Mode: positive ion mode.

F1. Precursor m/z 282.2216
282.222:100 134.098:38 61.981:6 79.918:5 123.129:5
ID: Ion formula C20H28N+; adduct and structure open. This scan alone may not settle the call. Retention time: 13.8 min.

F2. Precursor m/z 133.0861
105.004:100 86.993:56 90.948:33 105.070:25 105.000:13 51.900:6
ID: Ion C6H13O3+, likely [M+H]+ of C6H12O3; structure open. Some main peaks are unassigned, so the spectrum may be mixed. Retention time: 14.0 min.

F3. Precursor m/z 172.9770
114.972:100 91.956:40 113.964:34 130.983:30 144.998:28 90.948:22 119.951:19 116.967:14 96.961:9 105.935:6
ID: Likely inorganic or metal-containing ion. Confidence 0.80. Retention time: 13.8 min.

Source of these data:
Mass spectrometer: Thermo Fusion
Run type: standard
Material: metabolite standards
Dataset: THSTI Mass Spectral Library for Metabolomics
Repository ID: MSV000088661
